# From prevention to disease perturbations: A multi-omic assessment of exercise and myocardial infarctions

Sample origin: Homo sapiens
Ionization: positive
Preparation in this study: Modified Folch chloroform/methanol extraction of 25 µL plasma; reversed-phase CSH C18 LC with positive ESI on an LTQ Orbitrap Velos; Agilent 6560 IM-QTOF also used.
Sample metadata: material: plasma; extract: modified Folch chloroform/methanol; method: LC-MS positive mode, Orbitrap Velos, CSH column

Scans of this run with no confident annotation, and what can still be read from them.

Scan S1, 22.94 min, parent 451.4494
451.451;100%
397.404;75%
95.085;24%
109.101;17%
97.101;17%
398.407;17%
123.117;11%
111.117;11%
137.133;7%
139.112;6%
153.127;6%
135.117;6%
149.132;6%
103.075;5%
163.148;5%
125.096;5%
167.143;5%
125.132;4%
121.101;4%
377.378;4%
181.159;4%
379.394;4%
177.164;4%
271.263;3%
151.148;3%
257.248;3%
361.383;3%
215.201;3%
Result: Ion formula probably C30H59O2+. Another ion of the same compound would help confirm this.

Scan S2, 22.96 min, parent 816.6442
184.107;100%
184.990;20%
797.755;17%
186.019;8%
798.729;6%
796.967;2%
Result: Ion formula probably C46H91NO8P+. This scan alone may not settle the call. Some main peaks are unassigned, so the spectrum may be mixed.

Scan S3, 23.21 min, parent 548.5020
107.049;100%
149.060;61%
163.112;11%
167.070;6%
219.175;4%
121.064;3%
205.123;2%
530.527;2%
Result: Peaks explained: 167.070 C9H11O3+, 163.112 C11H15O+, 149.060 C9H9O2+, 107.049 C7H7O+. [M+NH4]+ of C35H62O3; probably Irganox 1076, CCCCCCCCCCCCCCCCCCOC(=O)CCc1cc(C(C)(C)C)c(O)c(C(C)(C)C)c1 or a near isomer. Class: Fatty Acyls.
Ranked candidates for C35H62O3 [M+NH4]+: Irganox 1076, CCCCCCCCCCCCCCCCCCOC(=O)CCc1cc(C(C)(C)C)c(O)c(C(C)(C)C)c1, p=82%; other, p=18%

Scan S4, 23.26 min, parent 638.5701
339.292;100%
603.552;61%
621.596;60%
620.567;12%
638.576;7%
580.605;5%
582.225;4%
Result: Ion formula probably C39H76NO5+. This scan alone may not settle the call. Some main peaks are unassigned, so the spectrum may be mixed.

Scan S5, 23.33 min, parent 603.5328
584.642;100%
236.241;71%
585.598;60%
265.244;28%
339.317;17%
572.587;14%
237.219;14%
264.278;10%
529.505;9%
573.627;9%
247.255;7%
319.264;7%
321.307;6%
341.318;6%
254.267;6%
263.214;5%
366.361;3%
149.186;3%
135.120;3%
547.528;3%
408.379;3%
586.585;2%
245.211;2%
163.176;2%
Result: Ion formula probably C39H71O4+. Some main peaks are unassigned, so the spectrum may be mixed.

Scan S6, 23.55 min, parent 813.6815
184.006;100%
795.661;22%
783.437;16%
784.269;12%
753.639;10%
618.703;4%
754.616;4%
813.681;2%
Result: Ion formula probably C47H94N2O6P+. This scan alone may not settle the call.

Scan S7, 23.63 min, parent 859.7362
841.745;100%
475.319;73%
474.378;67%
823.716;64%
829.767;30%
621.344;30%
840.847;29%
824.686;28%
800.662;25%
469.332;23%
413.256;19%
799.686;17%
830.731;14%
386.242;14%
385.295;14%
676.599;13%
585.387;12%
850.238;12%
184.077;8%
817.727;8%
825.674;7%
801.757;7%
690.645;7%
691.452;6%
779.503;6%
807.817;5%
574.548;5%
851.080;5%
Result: Mass differences fit 2 H2O to 823.716, C3H9N to 800.662. Formula: undetermined. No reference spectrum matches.

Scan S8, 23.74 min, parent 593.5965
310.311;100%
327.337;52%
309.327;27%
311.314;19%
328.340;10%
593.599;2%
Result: Main product ions: 327.337 C20H43N2O+, 310.311 C20H40NO+, 309.327 C20H41N2+. [M+H]+ of C38H76N2O2; probably CCCCCCCCCCCCCCCCCC(=O)NCCNC(=O)CCCCCCCCCCCCCCCCC or a near isomer.
Ranked candidates for C38H76N2O2 [M+H]+: CCCCCCCCCCCCCCCCCC(=O)NCCNC(=O)CCCCCCCCCCCCCCCCC, p=75%; other, p=25%

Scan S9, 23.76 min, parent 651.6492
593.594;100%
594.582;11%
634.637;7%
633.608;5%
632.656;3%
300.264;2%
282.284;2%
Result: Reads as inorganic or metal-containing ion. This scan alone may not settle the call.

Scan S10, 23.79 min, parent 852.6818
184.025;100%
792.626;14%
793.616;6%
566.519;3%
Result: Ion formula probably C50H95NO7P+. This scan alone may not settle the call.

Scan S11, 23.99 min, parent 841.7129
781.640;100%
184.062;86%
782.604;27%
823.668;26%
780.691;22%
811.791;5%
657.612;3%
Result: Ion formula probably C49H98N2O6P+. This scan alone may not settle the call.

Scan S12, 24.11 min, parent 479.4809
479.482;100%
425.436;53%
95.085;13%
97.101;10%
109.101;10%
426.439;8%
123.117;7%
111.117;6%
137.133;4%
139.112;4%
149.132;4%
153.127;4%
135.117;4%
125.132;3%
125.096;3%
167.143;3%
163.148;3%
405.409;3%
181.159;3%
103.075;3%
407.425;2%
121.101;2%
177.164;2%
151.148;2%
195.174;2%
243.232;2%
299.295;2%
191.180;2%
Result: Ion formula probably C32H63O2+.

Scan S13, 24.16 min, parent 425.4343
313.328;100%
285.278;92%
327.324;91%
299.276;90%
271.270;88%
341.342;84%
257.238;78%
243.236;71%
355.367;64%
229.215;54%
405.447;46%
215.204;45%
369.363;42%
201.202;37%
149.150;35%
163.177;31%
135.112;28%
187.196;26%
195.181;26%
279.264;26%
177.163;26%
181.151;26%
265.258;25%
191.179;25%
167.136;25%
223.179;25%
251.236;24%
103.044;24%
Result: Main product ions: 341.342 C22H45O2+, 327.324 C21H43O2+, 285.278 C18H37O2+, 229.215 C14H29O2+, 191.179 C14H23+, 177.163 C13H21+. Ion formula probably C28H57O2+. Some main peaks are unassigned, so the spectrum may be mixed.

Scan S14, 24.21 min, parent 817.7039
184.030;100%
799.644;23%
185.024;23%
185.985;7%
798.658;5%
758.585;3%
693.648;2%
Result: Ion formula probably C47H96N2O6P+. What was isolated is the M+2 isotope of that ion.

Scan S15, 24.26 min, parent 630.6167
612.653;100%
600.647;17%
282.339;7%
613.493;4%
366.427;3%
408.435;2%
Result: Composition C42H80NO2+; not identified further. This scan alone may not settle the call. Some main peaks are unassigned, so the spectrum may be mixed.

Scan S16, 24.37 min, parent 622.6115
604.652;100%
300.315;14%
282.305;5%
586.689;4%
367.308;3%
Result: Composition C40H80NO3+; not identified further. This scan alone may not settle the call. Some main peaks are unassigned, so the spectrum may be mixed.

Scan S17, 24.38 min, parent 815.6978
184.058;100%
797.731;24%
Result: Ion formula probably C47H96N2O6P+. Some main peaks are unassigned, so the spectrum may be mixed.

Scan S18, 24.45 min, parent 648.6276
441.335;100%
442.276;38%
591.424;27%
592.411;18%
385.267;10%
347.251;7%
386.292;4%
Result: Composition C42H82NO3+; not identified further. This scan alone may not settle the call.

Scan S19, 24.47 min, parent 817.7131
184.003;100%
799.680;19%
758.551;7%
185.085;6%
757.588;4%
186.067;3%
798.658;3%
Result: Ion formula probably C47H98N2O6P+. This scan alone may not settle the call.
